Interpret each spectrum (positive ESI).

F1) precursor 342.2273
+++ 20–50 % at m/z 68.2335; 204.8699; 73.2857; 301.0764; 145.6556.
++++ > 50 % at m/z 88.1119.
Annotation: Best ion formula, uncertain: C18H32NO5+. This scan alone may not settle the call. Much of the strong signal is not assigned to this ion. The spectrum may be mixed. Elutes at 27.1 min. Collision energy 30.

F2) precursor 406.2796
+++ 20–50 % at m/z 101.0598 [C5H9O2+]; 97.0646 [C6H9O+]; 123.0799 [C8H11O+]; 69.0703 [C5H9+]; 189.8789; 95.0066; 111.0797 [C7H11O+]; 213.8563; 115.0763; 56.9871; 132.0455.
++++ > 50 % at m/z 88.1121 [C5H14N+].
Annotation: Best ion formula, uncertain: C20H40NO7+. This scan alone may not settle the call. Confidence 0.83. The spectrum may be mixed. Elutes at 27.0 min. Collision energy 30.

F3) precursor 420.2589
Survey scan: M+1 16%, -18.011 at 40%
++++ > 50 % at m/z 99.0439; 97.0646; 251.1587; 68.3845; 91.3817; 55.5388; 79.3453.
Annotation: Best ion formula, uncertain: C20H38NO8+. This scan alone may not settle the call. Much of the strong signal is not assigned to this ion. Elutes at 27.1 min. Collision energy 30.

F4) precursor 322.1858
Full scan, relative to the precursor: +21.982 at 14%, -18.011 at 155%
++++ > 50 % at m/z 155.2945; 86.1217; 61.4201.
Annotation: Best ion formula, uncertain: C14H28NO7+. This scan alone may not settle the call. Much of the strong signal is not assigned to this ion. Elutes at 27.0 min. Collision energy 30.

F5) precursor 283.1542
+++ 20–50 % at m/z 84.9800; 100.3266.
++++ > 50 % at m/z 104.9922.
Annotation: Best ion formula, uncertain: C15H23O5+. This ion alone may not settle the call. Much of the strong signal is not assigned to this ion. The spectrum may be mixed. Elutes at 27.1 min. Collision energy 30.

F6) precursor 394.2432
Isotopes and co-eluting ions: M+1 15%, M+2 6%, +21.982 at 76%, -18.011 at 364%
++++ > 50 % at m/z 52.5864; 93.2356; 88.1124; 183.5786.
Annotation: Best ion formula, uncertain: C18H36NO8+. This ion alone may not settle the call. Much of the strong signal is not assigned to this ion. Elutes at 27.0 min. Collision energy 30.

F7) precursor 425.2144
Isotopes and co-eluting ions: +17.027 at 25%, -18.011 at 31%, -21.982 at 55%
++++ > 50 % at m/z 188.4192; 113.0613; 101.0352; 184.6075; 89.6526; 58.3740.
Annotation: Best ion formula, uncertain: C20H34NaO8+. This ion alone may not settle the call. Much of the strong signal is not assigned to this ion. Elutes at 27.1 min. Collision energy 30.

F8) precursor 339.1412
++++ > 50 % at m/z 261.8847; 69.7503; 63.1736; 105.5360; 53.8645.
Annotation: Ion formula C15H24NaO7+; adduct and structure open. This ion alone may not settle the call. Much of the strong signal is not assigned to this ion. The spectrum may be mixed. Elutes at 27.1 min. Collision energy 30.

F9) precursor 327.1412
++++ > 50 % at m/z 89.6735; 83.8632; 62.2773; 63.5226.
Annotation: Best ion formula, uncertain: C14H24NaO7+. This ion alone may not settle the call. Much of the strong signal is not assigned to this ion. The spectrum may be mixed. Elutes at 27.1 min. Collision energy 30.

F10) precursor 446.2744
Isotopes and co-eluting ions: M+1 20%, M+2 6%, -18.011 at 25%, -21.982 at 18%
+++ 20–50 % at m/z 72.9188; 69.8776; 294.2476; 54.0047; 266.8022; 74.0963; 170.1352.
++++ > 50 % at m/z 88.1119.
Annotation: Best ion formula, uncertain: C22H40NO8+. This ion alone may not settle the call. Elutes at 27.1 min. Collision energy 30.

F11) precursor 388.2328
++ 5–20 % at m/z 122.1380; 239.5803.
+++ 20–50 % at m/z 110.2706; 169.0415.
++++ > 50 % at m/z 88.1119 [C5H14N+].
Annotation: Best ion formula, uncertain: C19H34NO7+. This scan alone may not settle the call. Confidence 0.88. The spectrum may be mixed. Elutes at 27.1 min. Collision energy 30.

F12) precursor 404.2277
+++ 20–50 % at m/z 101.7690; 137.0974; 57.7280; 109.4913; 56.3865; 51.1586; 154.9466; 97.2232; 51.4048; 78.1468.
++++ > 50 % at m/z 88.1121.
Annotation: Best ion formula, uncertain: C19H34NO8+. This ion alone may not settle the call. Much of the strong signal is not assigned to this ion. The spectrum may be mixed. Elutes at 27.0 min. Collision energy 30.

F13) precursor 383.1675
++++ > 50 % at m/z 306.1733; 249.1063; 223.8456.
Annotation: Ion formula C17H28NaO8+; adduct and structure open. This ion alone may not settle the call. The spectrum may be mixed. Elutes at 27.1 min. Collision energy 30.

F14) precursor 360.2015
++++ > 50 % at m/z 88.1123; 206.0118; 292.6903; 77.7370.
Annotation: Best ion formula, uncertain: C17H30NO7+. This scan alone may not settle the call. Much of the strong signal is not assigned to this ion. The spectrum may be mixed. Elutes at 27.1 min. Collision energy 30.

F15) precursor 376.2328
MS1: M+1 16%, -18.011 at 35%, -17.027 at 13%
++++ > 50 % at m/z 99.0442 [C5H7O2+]; 88.1121 [C5H14N+]; 97.0645 [C6H9O+]; 113.0591 [C6H9O2+]; 123.0806 [C8H11O+]; 59.0604; 81.0698 [C6H9+]; 169.0842; 333.9289; 199.7854.
Annotation: Best ion formula, uncertain: C18H34NO7+. Confidence 0.67. Elutes at 27.1 min. Collision energy 30.

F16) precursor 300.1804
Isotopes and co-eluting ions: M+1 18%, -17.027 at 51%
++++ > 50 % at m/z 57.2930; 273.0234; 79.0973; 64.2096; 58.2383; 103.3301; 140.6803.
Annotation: Ion formula C15H26NO5+; adduct and structure open. This scan alone may not settle the call. Much of the strong signal is not assigned to this ion. Elutes at 27.1 min. Collision energy 30.

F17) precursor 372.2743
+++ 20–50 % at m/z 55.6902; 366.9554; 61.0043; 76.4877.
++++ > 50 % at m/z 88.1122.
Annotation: Best ion formula, uncertain: C20H38NO5+. Much of the strong signal is not assigned to this ion. The spectrum may be mixed. Elutes at 27.0 min. Collision energy 30.

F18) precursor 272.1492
+++ 20–50 % at m/z 241.0265; 74.0501; 65.0100; 80.0835.
++++ > 50 % at m/z 167.1068 [C10H15O2+ (loss of C3H7NO3)]; 111.0439 [C6H7O2+ (loss of C7H15NO3)].
Annotation: Best ion formula, uncertain: C13H22NO5+. Confidence 0.65. The spectrum may be mixed. Elutes at 27.1 min. Collision energy 30.

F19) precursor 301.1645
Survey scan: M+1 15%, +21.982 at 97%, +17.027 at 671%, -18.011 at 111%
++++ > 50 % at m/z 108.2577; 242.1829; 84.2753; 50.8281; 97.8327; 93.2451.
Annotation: Best ion formula, uncertain: C15H25O6+. This ion alone may not settle the call. Much of the strong signal is not assigned to this ion. Elutes at 27.0 min. Collision energy 30.

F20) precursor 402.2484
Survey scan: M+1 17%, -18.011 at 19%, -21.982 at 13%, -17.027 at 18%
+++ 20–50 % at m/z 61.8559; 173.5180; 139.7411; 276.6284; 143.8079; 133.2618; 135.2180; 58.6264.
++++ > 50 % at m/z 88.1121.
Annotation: Best ion formula, uncertain: C20H36NO7+. This ion alone may not settle the call. Much of the strong signal is not assigned to this ion. Elutes at 27.1 min. Collision energy 30.

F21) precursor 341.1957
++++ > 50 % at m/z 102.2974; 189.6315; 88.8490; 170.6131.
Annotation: Best ion formula, uncertain: C18H29O6+. This ion alone may not settle the call. Much of the strong signal is not assigned to this ion. The spectrum may be mixed. Elutes at 27.1 min. Collision energy 30.

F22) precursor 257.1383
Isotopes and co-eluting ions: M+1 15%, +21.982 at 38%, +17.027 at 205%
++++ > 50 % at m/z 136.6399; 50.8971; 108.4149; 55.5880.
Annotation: Best ion formula, uncertain: C13H21O5+. This ion alone may not settle the call. Much of the strong signal is not assigned to this ion. Elutes at 27.1 min. Collision energy 30.

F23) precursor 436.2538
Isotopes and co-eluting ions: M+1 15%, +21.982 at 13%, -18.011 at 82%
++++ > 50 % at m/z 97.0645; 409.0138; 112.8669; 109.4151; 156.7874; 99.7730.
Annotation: Best ion formula, uncertain: C20H38NO9+. This scan alone may not settle the call. Much of the strong signal is not assigned to this ion. Elutes at 27.1 min. Collision energy 30.

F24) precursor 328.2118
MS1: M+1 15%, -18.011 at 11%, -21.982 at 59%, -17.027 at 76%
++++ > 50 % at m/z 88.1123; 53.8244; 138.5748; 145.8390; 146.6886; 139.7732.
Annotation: Best ion formula, uncertain: C17H30NO5+. This scan alone may not settle the call. Much of the strong signal is not assigned to this ion. Elutes at 27.1 min. Collision energy 30.

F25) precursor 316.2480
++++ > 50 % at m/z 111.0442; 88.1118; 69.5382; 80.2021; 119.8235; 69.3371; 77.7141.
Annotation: Best ion formula, uncertain: C17H34NO4+. Much of the strong signal is not assigned to this ion. The spectrum may be mixed. Elutes at 27.1 min. Collision energy 30.

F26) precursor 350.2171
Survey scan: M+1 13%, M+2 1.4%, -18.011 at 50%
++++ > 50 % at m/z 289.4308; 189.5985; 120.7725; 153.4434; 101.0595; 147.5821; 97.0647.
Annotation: Ion formula C16H32NO7+; adduct and structure open. Much of the strong signal is not assigned to this ion. Elutes at 27.1 min. Collision energy 30.

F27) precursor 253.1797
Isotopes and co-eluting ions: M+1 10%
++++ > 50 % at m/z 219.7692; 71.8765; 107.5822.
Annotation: Ion formula C15H25O3+; adduct and structure open. This scan alone may not settle the call. Much of the strong signal is not assigned to this ion. Elutes at 27.1 min. Collision energy 30.

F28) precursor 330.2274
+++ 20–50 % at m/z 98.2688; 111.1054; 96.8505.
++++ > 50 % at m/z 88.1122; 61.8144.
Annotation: Best ion formula, uncertain: C17H32NO5+. This scan alone may not settle the call. The spectrum may be mixed. Elutes at 27.1 min. Collision energy 30.

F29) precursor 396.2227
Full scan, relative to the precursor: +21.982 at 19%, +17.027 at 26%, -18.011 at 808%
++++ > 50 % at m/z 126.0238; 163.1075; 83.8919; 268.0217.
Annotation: Best ion formula, uncertain: C17H34NO9+. This ion alone may not settle the call. Much of the strong signal is not assigned to this ion. Elutes at 27.1 min. Collision energy 30.

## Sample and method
Sample origin: Caenorhabditis elegans
MS platform: Thermo Orbitrap ID-X Tribrid
Study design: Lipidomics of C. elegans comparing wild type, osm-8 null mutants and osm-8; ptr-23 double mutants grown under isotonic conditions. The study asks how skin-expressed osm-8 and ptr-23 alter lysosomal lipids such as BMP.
Sample: time: day 1 adult; medium: NGM plates with OP50, 51 mM NaCl; method: positive mode lipidomics, C18; genotype: wild type; material: whole worms (day 1 adults)
Title: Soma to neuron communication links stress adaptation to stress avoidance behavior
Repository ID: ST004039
